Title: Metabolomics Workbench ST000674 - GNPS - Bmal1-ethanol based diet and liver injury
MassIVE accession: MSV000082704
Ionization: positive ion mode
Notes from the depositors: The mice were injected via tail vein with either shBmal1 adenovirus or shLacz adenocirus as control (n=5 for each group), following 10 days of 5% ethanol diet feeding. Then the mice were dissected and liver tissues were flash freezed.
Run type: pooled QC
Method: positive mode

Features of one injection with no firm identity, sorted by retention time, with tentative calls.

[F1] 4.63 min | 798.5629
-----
mz=184.0736 int=0.23 C5H15NO4P+
mz=780.5533 int=1.00 C44H79NO8P+ (H2O lost)
mz=798.5640 int=0.44 precursor
-----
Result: A weak lead: PC 36:4;O, C44H80NO9P, [M+H]+. (p = 0.59)

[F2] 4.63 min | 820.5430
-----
mz=184.0725 int=0.02
mz=199.1458 int=0.01
mz=637.4811 int=0.16
mz=637.5302 int=0.01
mz=643.2861 int=0.01
mz=719.2609 int=0.02
mz=719.2969 int=0.01
mz=761.4769 int=0.22 C41H71NaO9P+ (C3H9N lost)
mz=780.5634 int=0.01
mz=802.4433 int=0.01
mz=802.5275 int=0.02
mz=802.5778 int=0.01
mz=820.5484 int=1.00 precursor
-----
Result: Likely formula C44H80NO9P ([M+Na]+, ion C44H80NNaO9P+). Likely class: Glycerophospholipids. (p = 0.90)

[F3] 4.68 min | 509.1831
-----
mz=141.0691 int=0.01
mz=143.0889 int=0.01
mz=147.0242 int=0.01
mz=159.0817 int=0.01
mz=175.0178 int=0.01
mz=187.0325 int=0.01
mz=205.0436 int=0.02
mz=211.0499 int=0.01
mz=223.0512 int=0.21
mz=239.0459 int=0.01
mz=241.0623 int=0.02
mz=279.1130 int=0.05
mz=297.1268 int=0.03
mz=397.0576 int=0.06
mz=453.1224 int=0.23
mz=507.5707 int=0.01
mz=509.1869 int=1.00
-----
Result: Likely metal adduct ion. (p = 0.66)

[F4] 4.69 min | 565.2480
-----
mz=159.0808 int=0.01
mz=205.0418 int=0.01
mz=215.1427 int=0.03
mz=223.0516 int=0.20 C11H12O3P+
mz=241.0627 int=0.02
mz=243.1754 int=0.01
mz=271.2068 int=0.05 C19H27O+
mz=279.1147 int=0.12 C15H20O3P+
mz=297.1257 int=0.02
mz=335.1782 int=0.07
mz=397.0614 int=0.04 C17H19O7P2+
mz=453.1225 int=0.21 C21H27O7P2+
mz=509.1852 int=0.78 C25H35O7P2+ (C4H8 lost)
mz=565.2486 int=1.00 precursor
-----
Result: Best ion formula, uncertain: C29H43O7P2+. (p = 0.58)

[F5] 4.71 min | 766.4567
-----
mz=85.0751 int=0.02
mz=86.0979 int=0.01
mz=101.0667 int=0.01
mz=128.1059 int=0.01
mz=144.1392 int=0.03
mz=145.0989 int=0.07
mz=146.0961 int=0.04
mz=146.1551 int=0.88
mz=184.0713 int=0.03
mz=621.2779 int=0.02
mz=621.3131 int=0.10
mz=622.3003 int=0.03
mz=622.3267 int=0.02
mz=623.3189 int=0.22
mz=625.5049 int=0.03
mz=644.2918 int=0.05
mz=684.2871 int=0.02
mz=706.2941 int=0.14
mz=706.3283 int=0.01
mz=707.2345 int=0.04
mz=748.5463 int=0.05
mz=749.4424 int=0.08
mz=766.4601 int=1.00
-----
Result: Fragments with one fitting formula: 146.1551 C8H20NO+, 146.0961 C10H12N+.

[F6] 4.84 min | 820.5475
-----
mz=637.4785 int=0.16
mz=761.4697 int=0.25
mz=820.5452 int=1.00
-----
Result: Best ion formula, uncertain: C44H80NNaO9P+. This ion alone may not settle the call.

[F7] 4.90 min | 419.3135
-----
mz=57.0741 int=0.04
mz=71.0875 int=0.12
mz=85.1024 int=0.09
mz=121.0281 int=0.01
mz=125.0609 int=0.02
mz=127.1487 int=0.12 C9H19+
mz=149.0230 int=0.85 C8H5O3+
mz=153.0557 int=0.03
mz=167.0351 int=0.02
mz=275.1655 int=0.19 C17H23O3+
mz=293.1752 int=0.06 C17H25O4+
mz=341.1710 int=0.02
mz=342.1815 int=0.02
mz=360.1868 int=0.01
mz=419.3169 int=1.00 precursor
-----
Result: Likely Diisononyl phthalate, CC(C)CCCCCCOC(=O)c1ccccc1C(=O)OCCCCCCC(C)C or a close isomer (C26H42O4, [M+H]+). (p = 0.76).
Ranked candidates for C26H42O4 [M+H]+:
  Diisononyl phthalate, CC(C)CCCCCCOC(=O)c1ccccc1C(=O)OCCCCCCC(C)C: 76%
  Bis(3,5,5-trimethylhexyl) phthalate, CC(CCOC(=O)c1ccccc1C(=O)OCCC(C)CC(C)(C)C)CC(C)(C)C: 8%
  none of these: 16%

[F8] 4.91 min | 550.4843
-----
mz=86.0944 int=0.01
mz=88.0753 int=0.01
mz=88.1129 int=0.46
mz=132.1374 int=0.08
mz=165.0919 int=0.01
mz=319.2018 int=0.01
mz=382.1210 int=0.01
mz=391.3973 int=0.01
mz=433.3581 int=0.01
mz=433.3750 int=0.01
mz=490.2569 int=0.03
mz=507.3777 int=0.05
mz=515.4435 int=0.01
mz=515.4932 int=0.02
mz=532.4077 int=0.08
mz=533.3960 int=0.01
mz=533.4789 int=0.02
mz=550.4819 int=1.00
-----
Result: Fragments with one fitting formula: 88.1129 C5H14N+. Candidate ion formulas, none certain: C34H64NO4+ (38% of fragment height).

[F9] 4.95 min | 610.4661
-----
mz=111.1169 int=0.01
mz=165.0915 int=0.27 C10H13O2+
mz=431.3898 int=1.00 C29H51O2+
mz=550.3191 int=0.03
mz=593.4415 int=0.10 C35H61O7+ (NH3 lost)
mz=593.4697 int=0.04
-----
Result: Tentatively Cc1c(C)c2c(c(C)c1OC1OC(CO)C(O)C(O)C1O)CCC(C)(CCCC(C)CCCC(C)CCCC(C)C)O2 or a related isomer (C35H60O7, [M+NH4]+). Likely class: Prenol lipids. (p = 0.68).
Ranked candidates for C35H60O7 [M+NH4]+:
  Cc1c(C)c2c(c(C)c1OC1OC(CO)C(O)C(O)C1O)CCC(C)(CCCC(C)CCCC(C)CCCC(C)C)O2: 68%
  Cc1c(C)c2c(c(C)c1OC1OC(C(O)CO)C(O)C1O)CCC(C)(CCCC(C)CCCC(C)CCCC(C)C)O2: 5%
  none of these: 27%

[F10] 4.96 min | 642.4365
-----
mz=105.0698 int=0.14 C8H9+
mz=129.0526 int=0.01
mz=239.2374 int=0.01
mz=385.2933 int=0.07
mz=505.3494 int=0.06
mz=519.3309 int=0.01
mz=607.3874 int=0.02
mz=625.3272 int=0.02
mz=625.4083 int=1.00 C38H57O7+ (NH3 lost)
mz=642.4354 int=0.49 precursor
-----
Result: Best ion formula, uncertain: C38H60NO7+. (p = 0.51).
Ranked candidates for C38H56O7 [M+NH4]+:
  CCCCCCCCCCCCCCCC(=O)OCC(O)C1OC(c2ccc(C)cc2)OC2COC(c3ccc(C)cc3)OC21 (in silico): 10%
  none of these: 90%

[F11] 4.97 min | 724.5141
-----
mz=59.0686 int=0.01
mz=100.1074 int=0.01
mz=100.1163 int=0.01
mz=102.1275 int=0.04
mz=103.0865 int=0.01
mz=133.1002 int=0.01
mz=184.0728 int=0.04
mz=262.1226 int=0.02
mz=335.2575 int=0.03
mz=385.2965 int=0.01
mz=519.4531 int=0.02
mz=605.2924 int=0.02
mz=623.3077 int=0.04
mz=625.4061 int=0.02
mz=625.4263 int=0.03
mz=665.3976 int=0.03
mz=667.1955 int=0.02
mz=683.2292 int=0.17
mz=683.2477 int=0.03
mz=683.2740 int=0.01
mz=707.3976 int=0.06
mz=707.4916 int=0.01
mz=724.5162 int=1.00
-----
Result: Fragments with one fitting formula: 103.0865 C4H11N2O+, 102.1275 C6H16N+.

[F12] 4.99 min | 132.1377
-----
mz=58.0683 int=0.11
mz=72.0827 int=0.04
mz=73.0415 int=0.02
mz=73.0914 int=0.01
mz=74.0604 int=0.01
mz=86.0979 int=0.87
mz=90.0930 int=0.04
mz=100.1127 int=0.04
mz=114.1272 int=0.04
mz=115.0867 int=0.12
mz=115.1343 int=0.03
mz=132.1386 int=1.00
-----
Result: Best ion formula, uncertain: C7H18NO+. The call may need more than this one scan.

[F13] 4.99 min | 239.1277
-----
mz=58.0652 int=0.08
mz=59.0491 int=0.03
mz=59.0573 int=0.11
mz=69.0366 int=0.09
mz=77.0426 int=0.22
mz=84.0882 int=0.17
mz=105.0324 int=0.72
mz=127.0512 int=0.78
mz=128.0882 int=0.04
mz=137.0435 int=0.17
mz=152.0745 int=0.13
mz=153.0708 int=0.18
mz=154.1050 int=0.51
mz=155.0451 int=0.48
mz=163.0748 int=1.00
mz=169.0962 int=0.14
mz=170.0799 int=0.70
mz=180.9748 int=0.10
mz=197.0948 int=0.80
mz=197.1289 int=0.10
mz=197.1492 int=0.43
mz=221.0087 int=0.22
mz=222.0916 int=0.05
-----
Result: Best ion formula, uncertain: C13H19O4+. The call may need more than this one scan.

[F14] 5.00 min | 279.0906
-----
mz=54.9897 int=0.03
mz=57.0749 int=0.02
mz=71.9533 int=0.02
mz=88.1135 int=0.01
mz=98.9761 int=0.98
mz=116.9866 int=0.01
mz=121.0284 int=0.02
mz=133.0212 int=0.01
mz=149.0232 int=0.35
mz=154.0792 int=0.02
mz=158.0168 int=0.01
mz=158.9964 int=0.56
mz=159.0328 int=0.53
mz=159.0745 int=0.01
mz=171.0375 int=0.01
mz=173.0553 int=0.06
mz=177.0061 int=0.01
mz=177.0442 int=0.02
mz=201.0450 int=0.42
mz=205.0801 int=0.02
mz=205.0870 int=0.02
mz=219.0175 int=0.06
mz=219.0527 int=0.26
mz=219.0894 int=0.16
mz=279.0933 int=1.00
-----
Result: Likely metal adduct ion. (p = 0.56)

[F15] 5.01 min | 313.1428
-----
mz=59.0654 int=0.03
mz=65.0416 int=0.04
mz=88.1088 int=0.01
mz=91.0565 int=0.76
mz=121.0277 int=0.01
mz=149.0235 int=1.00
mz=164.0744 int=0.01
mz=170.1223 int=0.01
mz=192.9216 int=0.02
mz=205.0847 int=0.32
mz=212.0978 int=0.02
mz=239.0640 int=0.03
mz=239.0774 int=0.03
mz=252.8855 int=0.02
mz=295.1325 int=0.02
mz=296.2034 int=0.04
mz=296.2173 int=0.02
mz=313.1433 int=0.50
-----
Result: Ion formula C19H21O4+; adduct and structure open. A better scan would help confirm this.

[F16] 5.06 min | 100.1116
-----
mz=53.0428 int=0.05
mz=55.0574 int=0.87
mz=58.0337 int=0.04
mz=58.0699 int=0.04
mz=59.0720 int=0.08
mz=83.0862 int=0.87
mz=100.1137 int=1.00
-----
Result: Ion formula C6H14N+; adduct and structure open. A better scan would help confirm this.
